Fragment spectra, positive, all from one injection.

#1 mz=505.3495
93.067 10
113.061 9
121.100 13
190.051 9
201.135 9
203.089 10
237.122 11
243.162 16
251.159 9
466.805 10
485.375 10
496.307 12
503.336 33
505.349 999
Best ion formula, uncertain: C28H50NaO6+. RT 505 s.

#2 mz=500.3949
101.060 104 C5H9O2+
167.106 84 C10H15O2+
179.100 67
183.100 62 C10H15O3+
191.104 83
209.117 439 C12H17O3+
465.355 999 C28H49O5+ loss of H2O + NH3
466.362 271 C28H50O5+•
467.367 101
482.369 66
483.368 167 C28H51O6+ loss of NH3
484.375 135
497.355 216
498.364 232
Best ion formula, uncertain: C28H54NO6+. (p = 0.59). RT 506 s.

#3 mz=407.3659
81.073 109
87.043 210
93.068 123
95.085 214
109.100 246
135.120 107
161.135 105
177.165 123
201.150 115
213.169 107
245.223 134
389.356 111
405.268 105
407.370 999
Tentative formulas, best first: C25H47N2O2+, score 0.60. Top candidate: [M+H]+ of C25H46N2O2. Assuming C25H47N2O2+: fragments: 245.223 C18H29+, 109.100 C8H13+, 95.085 C7H11+, 87.043 C4H7O2+. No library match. RT 495 s.

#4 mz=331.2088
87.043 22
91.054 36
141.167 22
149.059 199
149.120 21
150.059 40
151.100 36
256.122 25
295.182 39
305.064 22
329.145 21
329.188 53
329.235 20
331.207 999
Small ions: 91.054 C7H7+, 87.043 C4H7O2+. Possible markers: 91.054 (benzyl or tropylium). No confident formula. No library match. RT 513 s.

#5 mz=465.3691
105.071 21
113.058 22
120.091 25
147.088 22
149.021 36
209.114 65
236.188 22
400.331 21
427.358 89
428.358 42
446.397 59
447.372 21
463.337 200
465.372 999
No confident formula. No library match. RT 504 s.

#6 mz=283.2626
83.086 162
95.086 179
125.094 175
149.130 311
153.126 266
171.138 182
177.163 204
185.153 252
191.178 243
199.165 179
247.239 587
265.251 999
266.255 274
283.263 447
Composition C18H35O2+; not identified further. A better scan would help confirm this. RT 483 s.

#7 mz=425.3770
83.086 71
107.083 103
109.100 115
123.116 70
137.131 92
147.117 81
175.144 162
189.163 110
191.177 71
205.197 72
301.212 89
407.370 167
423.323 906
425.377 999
Composition C30H49O+; not identified further. RT 512 s.

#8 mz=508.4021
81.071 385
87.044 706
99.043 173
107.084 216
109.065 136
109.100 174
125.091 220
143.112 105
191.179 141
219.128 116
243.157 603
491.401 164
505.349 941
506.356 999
Small ions: 109.100 C8H13+, 87.044 C4H7O2+. No confident formula. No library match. RT 507 s.

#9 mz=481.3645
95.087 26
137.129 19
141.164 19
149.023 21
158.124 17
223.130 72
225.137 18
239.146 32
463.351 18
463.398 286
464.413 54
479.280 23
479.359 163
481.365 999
Small ions: 141.164 C10H21+. No confident formula. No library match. RT 496 s.

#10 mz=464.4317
89.060 47
133.087 96
195.124 165
447.404 999 C26H55O5+ loss of NH3
448.408 373
449.411 43
464.431 64 C26H58NO5+ precursor
Tentatively 2-[2-[2-(2-octadecoxyethoxy)ethoxy]ethoxy]ethanol, CCCCCCCCCCCCCCCCCCOCCOCCOCCOCCO or a related isomer (C26H54O5, [M+NH4]+). Likely class: Organooxygen compounds. (p = 0.56). RT 537 s.
Chance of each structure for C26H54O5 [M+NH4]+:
56% 2-[2-[2-(2-octadecoxyethoxy)ethoxy]ethoxy]ethanol, CCCCCCCCCCCCCCCCCCOCCOCCOCCOCCO
44% not listed

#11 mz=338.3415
97.101 46 C7H13+
107.086 26 C8H11+
109.102 46
111.118 28
121.104 33
135.117 31 C10H15+
142.121 38 C8H16NO+ loss of C14H28
149.131 35 C11H17+ loss of C11H27NO
205.199 30
212.202 26
303.305 46 C22H39+ loss of H2O + NH3
321.313 155 C22H41O+ loss of NH3
322.320 38
338.342 999 C22H44NO+ precursor
Likely the lipid FA 22:1 amide (C22H43NO, [M+H]+). (p = 0.75). RT 527 s.

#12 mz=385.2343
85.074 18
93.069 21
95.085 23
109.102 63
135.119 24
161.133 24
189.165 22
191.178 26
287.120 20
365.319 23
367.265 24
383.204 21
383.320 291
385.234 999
Best ion formula, uncertain: C22H34NaO4+. RT 489 s.

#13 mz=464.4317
89.059 41
133.086 80
195.122 123 C8H19O5+
447.405 999 C26H55O5+ loss of NH3
448.408 306
449.410 53
Tentatively 2-[2-[2-(2-octadecoxyethoxy)ethoxy]ethoxy]ethanol, CCCCCCCCCCCCCCCCCCOCCOCCOCCOCCO or a related isomer (C26H54O5, [M+NH4]+). Likely class: Organooxygen compounds. (p = 0.56). RT 536 s.
Chance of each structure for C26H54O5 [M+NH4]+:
56% 2-[2-[2-(2-octadecoxyethoxy)ethoxy]ethoxy]ethanol, CCCCCCCCCCCCCCCCCCOCCOCCOCCOCCO
44% not listed

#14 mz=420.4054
89.059 55
133.084 42
151.096 413 C6H15O4+
403.378 999 C24H51O4+ loss of NH3
404.380 277
Tentatively 2-[2-(2-octadecoxyethoxy)ethoxy]ethanol, CCCCCCCCCCCCCCCCCCOCCOCCOCCO or a related isomer (C24H50O4, [M+NH4]+). (p = 0.51). RT 538 s.
Chance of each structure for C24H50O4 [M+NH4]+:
51% 2-[2-(2-octadecoxyethoxy)ethoxy]ethanol, CCCCCCCCCCCCCCCCCCOCCOCCOCCO
3% CC(C)CCCCCCCCCCCCCCCOCCOCCOCCO (in silico)
46% not listed

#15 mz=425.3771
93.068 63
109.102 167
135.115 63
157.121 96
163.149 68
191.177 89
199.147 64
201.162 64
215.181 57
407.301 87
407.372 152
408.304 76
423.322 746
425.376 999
Best ion formula, uncertain: C30H49O+. RT 511 s.

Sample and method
Species named by the depositors: Homo sapiens
MS platform: maXis
Preparation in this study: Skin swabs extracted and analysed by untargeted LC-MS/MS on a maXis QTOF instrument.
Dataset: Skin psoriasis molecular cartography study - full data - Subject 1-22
